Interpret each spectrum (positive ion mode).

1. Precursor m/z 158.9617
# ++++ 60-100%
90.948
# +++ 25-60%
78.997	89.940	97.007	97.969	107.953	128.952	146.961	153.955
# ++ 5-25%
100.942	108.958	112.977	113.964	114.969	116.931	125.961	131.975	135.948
Reads as inorganic or metal-containing ion. It comes off at 0.2 min.

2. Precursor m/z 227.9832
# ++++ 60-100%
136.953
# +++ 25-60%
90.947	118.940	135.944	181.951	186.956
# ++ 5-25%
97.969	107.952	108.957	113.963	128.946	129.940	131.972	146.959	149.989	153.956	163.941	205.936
Reads as inorganic or metal-containing ion. It comes off at 0.2 min.

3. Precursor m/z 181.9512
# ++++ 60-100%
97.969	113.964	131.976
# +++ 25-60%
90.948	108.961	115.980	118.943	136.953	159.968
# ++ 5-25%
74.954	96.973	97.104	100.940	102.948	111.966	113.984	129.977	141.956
Reads as inorganic or metal-containing ion. It comes off at 0.2 min.

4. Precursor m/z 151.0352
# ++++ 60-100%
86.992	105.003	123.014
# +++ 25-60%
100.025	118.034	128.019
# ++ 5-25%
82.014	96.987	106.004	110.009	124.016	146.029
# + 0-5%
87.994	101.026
Probably not a sample metabolite as such: magnesium adduct ion, MgC5H7N2O2+. It comes off at 0.2 min.

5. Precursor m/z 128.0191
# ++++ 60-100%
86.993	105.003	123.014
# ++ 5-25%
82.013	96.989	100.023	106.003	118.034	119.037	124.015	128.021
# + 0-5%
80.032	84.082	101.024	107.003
Probably not a sample metabolite as such: magnesium adduct ion, MgC3H6NO3+. It comes off at 0.3 min.

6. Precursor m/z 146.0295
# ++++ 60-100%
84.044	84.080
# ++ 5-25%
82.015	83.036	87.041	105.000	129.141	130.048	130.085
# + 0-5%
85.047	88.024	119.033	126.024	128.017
No confident match or formula. It comes off at 0.3 min.

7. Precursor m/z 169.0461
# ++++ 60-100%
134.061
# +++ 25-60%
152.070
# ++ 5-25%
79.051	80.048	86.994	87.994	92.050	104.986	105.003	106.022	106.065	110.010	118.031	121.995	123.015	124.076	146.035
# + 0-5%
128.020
No confident match or formula. It comes off at 0.3 min.

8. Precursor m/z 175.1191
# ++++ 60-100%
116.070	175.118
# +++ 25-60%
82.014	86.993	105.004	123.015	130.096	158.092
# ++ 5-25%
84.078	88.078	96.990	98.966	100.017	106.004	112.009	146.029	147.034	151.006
[M+H]+ of C6H14N4O2; a weak lead is Arginine, NC(N)=NCCCC(N)C(=O)O or something close to it. Some main peaks are unassigned, so the spectrum may be mixed. It comes off at 0.3 min.

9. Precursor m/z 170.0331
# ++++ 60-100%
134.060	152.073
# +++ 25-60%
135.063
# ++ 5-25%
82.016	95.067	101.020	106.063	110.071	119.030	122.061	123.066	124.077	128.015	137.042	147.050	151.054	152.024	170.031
Ion formula probably C4H9KN3O2+. Another ion of the same compound would help confirm this. Some main peaks are unassigned, so the spectrum may be mixed. It comes off at 0.3 min.

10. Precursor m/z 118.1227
# ++++ 60-100%
100.112 [C6H14N+ (H2O lost)]	118.122 [C6H16NO+ precursor]
# + 0-5%
86.993	100.073	101.114	102.004
[M+H]+ of C6H15NO; best candidate, uncertain: N,N-Diethylethanolamine, CCN(CC)CCO. It comes off at 0.3 min.
Candidates for C6H15NO [M+H]+, with the chance of each: 0.60 N,N-Diethylethanolamine, CCN(CC)CCO; 0.40 other

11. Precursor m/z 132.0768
# ++++ 60-100%
90.055 [C3H8NO2+ (CH2N2 lost)]	132.077 [C4H10N3O2+ precursor]
# ++ 5-25%
87.055 [C3H7N2O+ (CH3NO lost)]	87.079	114.066 [C4H8N3O+ (H2O lost)]
Likely Creatine, CN(CC(=O)O)C(=N)N (C4H9N3O2, [M+H]+). It comes off at 0.3 min.
Candidates for C4H9N3O2 [M+H]+, with the chance of each: 0.86 Creatine, CN(CC(=O)O)C(=N)N; 0.14 other

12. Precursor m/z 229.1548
# ++++ 60-100%
229.155 [C11H21N2O3+ precursor]
# +++ 25-60%
142.087 [C7H12NO2+ (C4H9NO lost)]
# ++ 5-25%
96.081 [C6H10N+ (C5H11NO3 lost)]
# + 0-5%
114.054 [C5H8NO2+ (C6H13NO lost)]	114.092 [C6H12NO+ (C5H9NO2 lost)]	116.070 [C5H10NO2+ (C6H11NO lost)]	124.077	143.090	170.081 [C8H12NO3+ (C3H9N lost)]	174.989	184.010	200.998
C11H21N2O3+; most likely C11H20N2O3 as [M+H]+. No structure assigned. A better scan would help confirm this. It comes off at 0.3 min.

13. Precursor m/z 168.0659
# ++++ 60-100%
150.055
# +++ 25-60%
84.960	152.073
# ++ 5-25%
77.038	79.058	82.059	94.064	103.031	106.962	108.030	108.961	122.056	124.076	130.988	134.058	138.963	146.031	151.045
C8H10NO3+; most likely C8H9NO3 as [M+H]+. No structure assigned. It comes off at 0.4 min.

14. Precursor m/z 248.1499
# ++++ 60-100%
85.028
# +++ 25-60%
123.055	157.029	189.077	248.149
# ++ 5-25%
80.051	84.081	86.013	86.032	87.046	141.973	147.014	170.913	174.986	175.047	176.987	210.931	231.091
Tentatively the lipid CAR 4:0;O (C11H21NO5, [M+H]+). It comes off at 0.4 min.

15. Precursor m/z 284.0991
# ++++ 60-100%
152.056
# +++ 25-60%
153.042 [C7H7NO3+•]
# ++ 5-25%
83.088	104.028	110.037 [C6H6O2+•]	117.959	128.050	130.076	135.029	154.048	170.915	171.920	188.923	205.921	236.938	265.089
# + 0-5%
134.048	168.955
C10H14N5O5+; most likely C10H13N5O5 as [M+H]+. No structure assigned. Likely class: Purine nucleosides. It comes off at 0.4 min.
Candidates for C10H13N5O5 [M+H]+, with the chance of each: 0.26 Guanosine, Nc1nc2c(ncn2C2OC(CO)C(O)C2O)c(=O)[nH]1; 0.11 7-beta-Ribofuranosylguanine, Nc1nc2ncn(C3OC(CO)C(O)C3O)c2c(=O)[nH]1; 0.10 Crotonoside, Nc1nc(O)nc2c1ncn2C1OC(CO)C(O)C1O; 0.53 other

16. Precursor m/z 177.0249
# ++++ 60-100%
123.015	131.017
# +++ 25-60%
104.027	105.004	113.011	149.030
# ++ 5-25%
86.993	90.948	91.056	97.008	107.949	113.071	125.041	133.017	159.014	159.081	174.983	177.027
Neutral losses: H2O to 159.014, CO to 149.030. It comes off at 0.4 min.

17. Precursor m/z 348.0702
# ++++ 60-100%
136.062 [C5H6N5+]
# ++ 5-25%
97.028 [C5H5O2+]	119.034 [C4H7O4+]	137.045
# + 0-5%
185.016	190.959	268.895	348.067 [C10H15N5O7P+ precursor]
[M+H]+ of C10H14N5O7P; probably adenosine 5'-monophosphate, Nc1ncnc2c1ncn2C1OC(COP(=O)(O)O)C(O)C1O or a near isomer. It comes off at 0.4 min.
Candidates for C10H14N5O7P [M+H]+, with the chance of each: 0.25 2'-Adenylic acid, Nc1ncnc2c1ncn2C1OC(CO)C(O)C1OP(=O)(O)O; 0.18 adenosine 5'-monophosphate, Nc1ncnc2c1ncn2C1OC(COP(=O)(O)O)C(O)C1O; 0.12 Alpha-adenosine monophosphate, Nc1ncnc2ncn(C3OC(COP(=O)(O)O)C(O)C3O)c12; 0.07 N=c1ncn(C2OC(COP(=O)(O)O)C(O)C2O)c2nc[nH]c12; 0.06 3'-AMP, Nc1ncnc2c1ncn2C1OC(CO)C(OP(=O)(O)O)C1O; 0.32 other

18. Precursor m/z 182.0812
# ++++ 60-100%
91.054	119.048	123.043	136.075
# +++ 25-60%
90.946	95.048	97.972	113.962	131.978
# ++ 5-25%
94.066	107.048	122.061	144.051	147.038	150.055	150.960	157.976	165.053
Ion formula C9H12NO3+; adduct and structure open. It comes off at 0.5 min.

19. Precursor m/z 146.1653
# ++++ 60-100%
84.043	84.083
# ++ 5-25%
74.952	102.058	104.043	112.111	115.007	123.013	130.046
Ion formula C7H20N3+; adduct and structure open. Some main peaks are unassigned, so the spectrum may be mixed. It comes off at 0.5 min.

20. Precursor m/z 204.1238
# ++++ 60-100%
85.029 [C4H5O2+ (C5H13NO2 lost)]
# ++ 5-25%
82.069	84.080 [C5H10N+ (C4H8O4 lost)]	89.936	144.101 [C7H14NO2+ (C2H4O2 lost)]	145.050 [C6H9O4+ (C3H9N lost)]	156.980	174.984	204.124 [C9H18NO4+ precursor]
# + 0-5%
74.975	90.939	129.104	136.935	154.943	157.079	158.960	159.010	159.032
Ion formula C9H18NO4+; adduct and structure open. A better scan would help confirm this. It comes off at 0.5 min.

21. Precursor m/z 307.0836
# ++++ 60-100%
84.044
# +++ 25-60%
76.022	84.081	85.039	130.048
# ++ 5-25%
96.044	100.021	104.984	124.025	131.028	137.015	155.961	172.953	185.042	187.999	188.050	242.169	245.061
By mass alone: 96.044 C5H6NO+, 84.081 C5H10N+, 84.044 C4H6NO+. Commonly read as 84.081 (lysine or pipecolate immonium), 84.044 (glutamate or glutamine fragment), though other structures fit. It comes off at 0.6 min.

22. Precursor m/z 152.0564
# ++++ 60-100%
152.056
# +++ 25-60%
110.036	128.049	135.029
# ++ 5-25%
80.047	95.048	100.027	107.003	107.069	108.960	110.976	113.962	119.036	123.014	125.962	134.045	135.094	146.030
Ion formula probably C5H6N5O+. It comes off at 0.6 min.

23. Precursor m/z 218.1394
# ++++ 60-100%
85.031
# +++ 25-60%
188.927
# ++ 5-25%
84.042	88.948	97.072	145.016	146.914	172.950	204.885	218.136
Ion formula probably C10H20NO4+. Some main peaks are unassigned, so the spectrum may be mixed. It comes off at 0.6 min.

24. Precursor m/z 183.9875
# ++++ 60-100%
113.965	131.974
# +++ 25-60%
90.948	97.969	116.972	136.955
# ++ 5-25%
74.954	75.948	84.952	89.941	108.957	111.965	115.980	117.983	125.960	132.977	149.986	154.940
Reads as inorganic or metal-containing ion. It comes off at 0.8 min.

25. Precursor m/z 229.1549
# ++++ 60-100%
142.087 [C7H12NO2+ (C4H9NO lost)]	229.153 [C11H21N2O3+ precursor]
# ++ 5-25%
88.953	90.949	95.075	96.080	108.959	114.053	114.969	118.942	119.950	133.041	134.984	136.955	143.093	162.970	183.019	186.933
Ion formula probably C11H21N2O3+. It comes off at 0.9 min.

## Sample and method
Sample origin: Mus musculus
MS platform: maXis
Study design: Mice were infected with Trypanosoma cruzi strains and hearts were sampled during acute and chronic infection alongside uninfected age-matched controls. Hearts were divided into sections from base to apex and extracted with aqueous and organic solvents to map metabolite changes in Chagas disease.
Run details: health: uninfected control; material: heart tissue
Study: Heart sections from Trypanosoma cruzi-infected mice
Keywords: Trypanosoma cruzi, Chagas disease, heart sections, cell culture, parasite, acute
